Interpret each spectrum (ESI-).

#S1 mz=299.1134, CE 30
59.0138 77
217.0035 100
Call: Ion formula probably C14H19O7-. A better scan would help confirm this. The spectrum may be mixed. Eluted at 19.6 min.

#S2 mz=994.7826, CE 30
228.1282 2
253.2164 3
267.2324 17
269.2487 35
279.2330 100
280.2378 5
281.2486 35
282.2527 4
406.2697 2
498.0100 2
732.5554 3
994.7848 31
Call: C58H109NO9P-; most likely C58H110NO9P as [M-H]-. No structure assigned. Likely class: Glycerophospholipids. Eluted at 19.6 min.
Peaks: 994.7848 C58H109NO9P- (precursor) | 281.2486 C18H33O2- | 279.2330 C18H31O2- | 269.2487 C17H33O2- | 267.2324 C17H31O2-
Candidates for C58H110NO9P [M-H]-, with the chance of each: CCCCCC=CCC=CCCCCCCCC(=O)OC(COC(=O)CCCCCCCCCCCCCCCC)COP(=O)(O)OCCNC(=O)CCCCCCCCCCCCCCCCC: 0.25 | CCCCCC=CCC=CCCCCCCCC(=O)OCC(COP(=O)(O)OCCNC(=O)CCCCCCCCCCCCCCCCC)OC(=O)CCCCCCCCCCCCCCCC: 0.11 | not listed: 0.64

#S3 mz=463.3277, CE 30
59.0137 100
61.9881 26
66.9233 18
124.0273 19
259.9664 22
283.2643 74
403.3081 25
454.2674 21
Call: Ion formula probably C24H47O8-. This ion alone may not settle the call. The spectrum may be mixed. Eluted at 19.6 min.
Peaks: 283.2643 C18H35O2- | 59.0137 C2H3O2-

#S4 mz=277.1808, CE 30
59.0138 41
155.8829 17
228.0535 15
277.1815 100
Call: Ion formula probably C17H25O3-. The spectrum may be mixed. Eluted at 19.6 min.
Peaks: 277.1815 C17H25O3- (precursor) | 59.0138 C2H3O2-

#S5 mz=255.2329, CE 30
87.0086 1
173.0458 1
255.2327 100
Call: Ion formula C16H31O2-; adduct and structure open. May be an in-source fragment. Eluted at 19.6 min.

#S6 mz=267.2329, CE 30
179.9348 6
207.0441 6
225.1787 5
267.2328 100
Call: Ion formula probably C17H31O2-. May be an in-source fragment. Eluted at 19.6 min.

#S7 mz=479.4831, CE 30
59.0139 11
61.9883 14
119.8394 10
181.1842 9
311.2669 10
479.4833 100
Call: Ion formula probably C32H63O2-. A better scan would help confirm this. The spectrum may be mixed. Eluted at 19.6 min.

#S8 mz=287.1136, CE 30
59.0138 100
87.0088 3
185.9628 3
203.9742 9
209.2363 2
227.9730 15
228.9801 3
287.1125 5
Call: Ion formula probably C13H19O7-. The spectrum may be mixed. Eluted at 19.6 min.
Peaks: 287.1125 C13H19O7- (precursor) | 59.0138 C2H3O2-

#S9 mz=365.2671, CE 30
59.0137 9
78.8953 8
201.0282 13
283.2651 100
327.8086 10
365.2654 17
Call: Ion formula probably C20H38NaO4-. This ion alone may not settle the call. Eluted at 19.6 min.
Peaks: 365.2654 C20H38NaO4- (precursor) | 283.2651 C18H35O2- (C2H3NaO2 lost) | 59.0137 C2H3O2-

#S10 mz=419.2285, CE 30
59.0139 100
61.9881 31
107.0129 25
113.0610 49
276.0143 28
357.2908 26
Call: Ion formula C20H35O9-; adduct and structure open. A better scan would help confirm this. The spectrum may be mixed. Eluted at 19.6 min.
Peaks: 113.0610 C6H9O2- | 59.0139 C2H3O2-

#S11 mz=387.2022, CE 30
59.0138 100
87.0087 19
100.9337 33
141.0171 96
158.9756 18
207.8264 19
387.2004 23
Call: Ion formula probably C19H31O8-. A better scan would help confirm this. Some main peaks are unassigned, so the spectrum may be mixed. The spectrum may be mixed. Eluted at 19.6 min.

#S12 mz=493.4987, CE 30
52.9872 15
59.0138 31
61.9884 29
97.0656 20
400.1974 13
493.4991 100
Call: Ion formula probably C33H65O2-. A better scan would help confirm this. The spectrum may be mixed. Eluted at 19.6 min.

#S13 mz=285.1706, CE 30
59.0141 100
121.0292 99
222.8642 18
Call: Ion formula probably C15H25O5-. The spectrum may be mixed. Eluted at 19.6 min.
Peaks: 121.0292 C7H5O2- | 59.0141 C2H3O2-

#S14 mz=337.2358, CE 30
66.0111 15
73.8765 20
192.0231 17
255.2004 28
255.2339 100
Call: Ion formula probably C18H34NaO4-. This ion alone may not settle the call. Eluted at 19.6 min.
Peaks: 255.2339 C16H31O2- (C2H3NaO2 lost) | 66.0111 C4H2O-•

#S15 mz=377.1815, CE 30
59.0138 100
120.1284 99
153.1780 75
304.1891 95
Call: Ion formula probably C17H29O9-. A better scan would help confirm this. Eluted at 19.6 min.
Peaks: 59.0138 C2H3O2-

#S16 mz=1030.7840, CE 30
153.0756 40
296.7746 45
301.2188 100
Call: Ion formula probably C59H110NNaO9P-. This ion alone may not settle the call. Eluted at 19.6 min.

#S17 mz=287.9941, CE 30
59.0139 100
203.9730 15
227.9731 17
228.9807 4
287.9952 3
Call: Neutral losses: C2H4O2 to 227.9731. Formula candidates: C8H8N3O5P2- 0.63. Top candidate: [M-H]- of C8H9N3O5P2. Under C8H8N3O5P2-: peaks explained: 227.9731 C6H4N3O3P2-, 203.9730 C4H4N3O3P2-, 59.0139 C2H3O2-. Eluted at 19.6 min.

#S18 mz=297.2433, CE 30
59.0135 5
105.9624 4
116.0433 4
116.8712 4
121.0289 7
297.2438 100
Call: Ion formula C18H33O3-; adduct and structure open. Eluted at 19.6 min.

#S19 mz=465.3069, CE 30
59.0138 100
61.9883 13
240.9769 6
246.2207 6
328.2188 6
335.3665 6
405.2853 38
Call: Neutral losses: C2H4O2 to 405.2853. Formula candidates: C23H45O9- 0.48. Eluted at 19.6 min.

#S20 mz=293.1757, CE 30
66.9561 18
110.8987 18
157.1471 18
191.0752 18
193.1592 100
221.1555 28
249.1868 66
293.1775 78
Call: C17H25O4-; most likely C17H26O4 as [M-H]-. No structure assigned. Eluted at 19.6 min.
Peaks: 293.1775 C17H25O4- (precursor) | 249.1868 C16H25O2- (CO2 lost) | 221.1555 C14H21O2- (C3H4O2 lost) | 193.1592 C13H21O-

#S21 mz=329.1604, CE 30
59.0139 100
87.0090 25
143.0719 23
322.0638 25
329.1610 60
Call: Ion formula C16H25O7-; adduct and structure open. A better scan would help confirm this. Eluted at 19.6 min.
Peaks: 329.1610 C16H25O7- (precursor) | 143.0719 C7H11O3- | 87.0090 C3H3O3- | 59.0139 C2H3O2-

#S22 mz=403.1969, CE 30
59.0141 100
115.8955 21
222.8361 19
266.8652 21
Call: Ion formula probably C19H31O9-. The spectrum may be mixed. Eluted at 19.6 min.
Peaks: 59.0141 C2H3O2-

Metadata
Instrument: Thermo Orbitrap ID-X Tribrid
Sample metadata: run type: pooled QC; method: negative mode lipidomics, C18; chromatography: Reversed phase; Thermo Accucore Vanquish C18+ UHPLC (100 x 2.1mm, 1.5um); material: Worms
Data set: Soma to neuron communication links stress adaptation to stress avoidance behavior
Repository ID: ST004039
